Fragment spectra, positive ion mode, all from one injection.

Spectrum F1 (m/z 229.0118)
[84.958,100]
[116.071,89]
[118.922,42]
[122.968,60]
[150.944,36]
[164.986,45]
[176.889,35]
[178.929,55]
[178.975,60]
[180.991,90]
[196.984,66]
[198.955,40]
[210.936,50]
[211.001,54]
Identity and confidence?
Neutral losses: H2O to 211.001, CH4O to 196.984. tR 347 s.

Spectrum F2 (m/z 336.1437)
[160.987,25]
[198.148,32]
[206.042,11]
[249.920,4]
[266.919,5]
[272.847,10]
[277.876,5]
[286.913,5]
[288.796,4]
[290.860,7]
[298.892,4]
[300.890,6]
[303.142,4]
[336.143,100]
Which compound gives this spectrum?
Ion formula probably C12H27NNaO6S+. A better scan would help confirm this. tR 354 s.

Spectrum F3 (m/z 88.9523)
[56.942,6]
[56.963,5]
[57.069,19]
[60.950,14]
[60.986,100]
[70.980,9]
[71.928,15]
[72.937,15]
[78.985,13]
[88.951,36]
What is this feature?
Likely inorganic or metal-containing ion. Confidence 0.80. tR 336 s.

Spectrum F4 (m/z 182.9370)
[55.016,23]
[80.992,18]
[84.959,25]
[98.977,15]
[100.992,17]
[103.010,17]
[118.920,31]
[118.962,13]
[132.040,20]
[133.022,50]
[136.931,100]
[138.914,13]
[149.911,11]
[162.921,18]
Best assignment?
Ion formula probably C5H2ClNaO2P+. A better scan would help confirm this. Some main peaks are unassigned, so the spectrum may be mixed. tR 341 s.

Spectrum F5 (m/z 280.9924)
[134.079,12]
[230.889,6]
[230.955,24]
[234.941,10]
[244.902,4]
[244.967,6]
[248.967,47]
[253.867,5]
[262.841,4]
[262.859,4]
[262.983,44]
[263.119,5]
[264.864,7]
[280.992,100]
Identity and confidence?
Likely inorganic or metal-containing ion. A better scan would help confirm this. Confidence 0.54. tR 345 s.

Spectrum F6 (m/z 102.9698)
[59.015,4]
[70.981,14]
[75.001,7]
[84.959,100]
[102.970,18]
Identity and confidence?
Likely inorganic or metal-containing ion. Confidence 0.80. tR 363 s.

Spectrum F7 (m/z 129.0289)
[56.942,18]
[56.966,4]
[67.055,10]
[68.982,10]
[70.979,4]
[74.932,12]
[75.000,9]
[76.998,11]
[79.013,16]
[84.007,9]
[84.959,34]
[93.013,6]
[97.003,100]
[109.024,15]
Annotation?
Likely inorganic or metal-containing ion. A better scan would help confirm this. Confidence 0.77. tR 358 s.

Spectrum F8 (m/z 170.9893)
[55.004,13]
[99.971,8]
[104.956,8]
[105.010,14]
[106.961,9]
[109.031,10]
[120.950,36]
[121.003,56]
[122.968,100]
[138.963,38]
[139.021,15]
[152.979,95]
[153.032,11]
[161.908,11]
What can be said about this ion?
Likely inorganic or metal-containing ion. Confidence 0.80. tR 348 s.

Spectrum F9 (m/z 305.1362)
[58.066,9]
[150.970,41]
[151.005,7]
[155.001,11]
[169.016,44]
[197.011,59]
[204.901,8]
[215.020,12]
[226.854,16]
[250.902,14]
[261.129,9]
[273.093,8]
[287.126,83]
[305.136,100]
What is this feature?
Ion formula probably C17H21O5+. Some main peaks are unassigned, so the spectrum may be mixed. tR 336 s.

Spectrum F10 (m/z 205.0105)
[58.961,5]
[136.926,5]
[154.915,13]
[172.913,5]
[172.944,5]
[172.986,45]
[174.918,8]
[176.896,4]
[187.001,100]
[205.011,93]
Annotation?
Likely inorganic or metal-containing ion. A better scan would help confirm this. Confidence 0.60. tR 355 s.

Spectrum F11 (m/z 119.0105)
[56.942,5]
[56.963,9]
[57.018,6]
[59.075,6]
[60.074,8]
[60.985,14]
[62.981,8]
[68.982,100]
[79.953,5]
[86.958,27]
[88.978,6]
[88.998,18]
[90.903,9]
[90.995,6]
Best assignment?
Likely inorganic or metal-containing ion. Confidence 0.80. tR 348 s.

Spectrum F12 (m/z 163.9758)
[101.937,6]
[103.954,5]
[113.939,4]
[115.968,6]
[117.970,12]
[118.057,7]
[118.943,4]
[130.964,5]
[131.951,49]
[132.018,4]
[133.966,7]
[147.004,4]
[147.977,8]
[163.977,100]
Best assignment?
Likely inorganic or metal-containing ion. A better scan would help confirm this. Confidence 0.78. tR 362 s.

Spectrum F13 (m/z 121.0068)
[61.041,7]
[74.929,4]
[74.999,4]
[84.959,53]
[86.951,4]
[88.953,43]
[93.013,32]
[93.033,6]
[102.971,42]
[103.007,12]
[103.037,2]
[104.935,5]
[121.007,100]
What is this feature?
Likely inorganic or metal-containing ion. Confidence 0.80. tR 334 s.

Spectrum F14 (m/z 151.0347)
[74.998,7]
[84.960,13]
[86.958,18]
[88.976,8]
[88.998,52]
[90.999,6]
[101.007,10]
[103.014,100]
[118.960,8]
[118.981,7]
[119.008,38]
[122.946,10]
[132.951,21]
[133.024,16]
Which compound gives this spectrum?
Neutral losses: CH4O to 119.008. Ranked ion formulas (unconfirmed): C3H7N2O5+ 0.46. tR 353 s.

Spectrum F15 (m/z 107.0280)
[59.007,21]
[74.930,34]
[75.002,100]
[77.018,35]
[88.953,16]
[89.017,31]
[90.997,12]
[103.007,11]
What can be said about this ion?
Neutral losses: H2O to 89.017, CH2O to 77.018. tR 339 s.

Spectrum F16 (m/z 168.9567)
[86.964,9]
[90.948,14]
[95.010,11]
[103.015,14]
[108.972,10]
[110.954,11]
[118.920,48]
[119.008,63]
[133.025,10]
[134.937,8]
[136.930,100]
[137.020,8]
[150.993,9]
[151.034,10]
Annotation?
Likely inorganic or metal-containing ion. Confidence 0.80. tR 335 s.

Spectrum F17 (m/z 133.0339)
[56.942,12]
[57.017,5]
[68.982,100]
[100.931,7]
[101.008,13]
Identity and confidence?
Probably not a sample metabolite as such: magnesium adduct ion, MgC3H9O4+. Confidence 0.74. tR 346 s.

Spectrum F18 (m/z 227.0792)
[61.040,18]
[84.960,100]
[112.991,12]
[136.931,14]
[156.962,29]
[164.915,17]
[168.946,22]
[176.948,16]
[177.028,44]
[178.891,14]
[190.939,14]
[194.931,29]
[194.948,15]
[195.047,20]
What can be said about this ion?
Ion formula probably C11H12N2NaO2+. A better scan would help confirm this. Some main peaks are unassigned, so the spectrum may be mixed. tR 332 s.

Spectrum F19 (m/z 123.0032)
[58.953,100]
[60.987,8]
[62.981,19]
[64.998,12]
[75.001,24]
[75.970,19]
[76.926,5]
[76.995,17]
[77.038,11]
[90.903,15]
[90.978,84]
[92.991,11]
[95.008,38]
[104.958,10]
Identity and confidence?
Likely inorganic or metal-containing ion. A better scan would help confirm this. Confidence 0.75. tR 364 s.

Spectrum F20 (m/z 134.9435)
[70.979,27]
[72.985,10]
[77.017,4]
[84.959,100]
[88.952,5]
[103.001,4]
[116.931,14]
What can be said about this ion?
Likely inorganic or metal-containing ion. Confidence 0.80. tR 360 s.

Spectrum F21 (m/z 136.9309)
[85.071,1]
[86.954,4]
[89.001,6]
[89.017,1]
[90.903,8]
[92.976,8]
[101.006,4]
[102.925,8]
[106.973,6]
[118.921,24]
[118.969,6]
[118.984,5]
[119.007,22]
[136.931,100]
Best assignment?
Likely inorganic or metal-containing ion. A better scan would help confirm this. Confidence 0.73. tR 343 s.

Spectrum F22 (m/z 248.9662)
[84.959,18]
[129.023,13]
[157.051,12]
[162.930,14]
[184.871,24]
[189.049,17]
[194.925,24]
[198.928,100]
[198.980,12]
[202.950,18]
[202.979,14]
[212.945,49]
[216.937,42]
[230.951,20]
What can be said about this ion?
Ion formula probably C5H6N4O2PS2+. Confidence 0.57. tR 352 s.
Peak formulas, by exact mass: m/z 202.979 C4H4N4O2PS+ (loss of CH2S)

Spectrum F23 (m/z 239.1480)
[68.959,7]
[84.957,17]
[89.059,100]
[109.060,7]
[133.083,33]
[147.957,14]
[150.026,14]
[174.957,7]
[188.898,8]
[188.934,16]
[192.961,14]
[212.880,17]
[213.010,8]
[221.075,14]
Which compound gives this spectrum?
[M+H]+ of C10H22O6; a weak lead is pentaethylene glycol, OCCOCCOCCOCCOCCO or something close to it. Confidence 0.58. tR 335 s.
Peak formulas, by exact mass: m/z 133.083 C6H13O3+ (loss of C4H10O3); m/z 89.059 C4H9O2+ (loss of C6H14O4)
Ranked candidates for C10H22O6 [M+H]+: pentaethylene glycol, OCCOCCOCCOCCOCCO 43%; not listed 57%

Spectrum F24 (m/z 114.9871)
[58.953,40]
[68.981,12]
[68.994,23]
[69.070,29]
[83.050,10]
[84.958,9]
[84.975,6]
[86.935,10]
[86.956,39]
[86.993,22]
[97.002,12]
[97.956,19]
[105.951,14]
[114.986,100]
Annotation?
Likely inorganic or metal-containing ion. A better scan would help confirm this. Confidence 0.68. tR 337 s.

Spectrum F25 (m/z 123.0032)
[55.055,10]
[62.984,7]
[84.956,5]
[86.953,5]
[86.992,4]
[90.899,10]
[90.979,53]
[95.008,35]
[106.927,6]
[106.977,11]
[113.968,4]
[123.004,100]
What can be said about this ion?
Likely inorganic or metal-containing ion. Confidence 0.80. tR 333 s.

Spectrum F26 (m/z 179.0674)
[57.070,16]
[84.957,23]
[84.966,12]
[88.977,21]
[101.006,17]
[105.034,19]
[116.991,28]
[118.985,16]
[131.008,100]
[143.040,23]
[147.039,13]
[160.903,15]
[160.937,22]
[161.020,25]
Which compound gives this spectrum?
Neutral losses: CH4O to 147.039. tR 348 s.

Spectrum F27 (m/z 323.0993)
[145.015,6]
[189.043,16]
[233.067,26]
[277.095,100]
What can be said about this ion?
Likely metal adduct ion. Confidence 0.70. tR 334 s.

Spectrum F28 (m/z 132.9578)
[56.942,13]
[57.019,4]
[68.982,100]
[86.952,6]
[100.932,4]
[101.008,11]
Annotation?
Likely inorganic or metal-containing ion. Confidence 0.80. tR 344 s.

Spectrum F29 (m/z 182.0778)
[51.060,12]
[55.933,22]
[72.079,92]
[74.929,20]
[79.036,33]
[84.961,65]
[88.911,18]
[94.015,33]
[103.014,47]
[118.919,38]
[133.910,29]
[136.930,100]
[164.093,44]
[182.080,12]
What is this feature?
Ion formula probably C7H13NNaO3+. This ion alone may not settle the call. Some main peaks are unassigned, so the spectrum may be mixed. tR 344 s.

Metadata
Species: Mus musculus
MS platform: 6545 Q-TOF LC/MS
Preparation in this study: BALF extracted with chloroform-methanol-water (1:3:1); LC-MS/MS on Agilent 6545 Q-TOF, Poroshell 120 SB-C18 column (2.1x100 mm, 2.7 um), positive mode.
Material: bronchoalveolar lavage fluid
Latitude and longitude as deposited: 40.00 N, 83.02 W
Health: ARDS model
Extract: chloroform-methanol-water (1:3:1)
Treatment: LPS ARDS plus IL10 engineered EVs
Title: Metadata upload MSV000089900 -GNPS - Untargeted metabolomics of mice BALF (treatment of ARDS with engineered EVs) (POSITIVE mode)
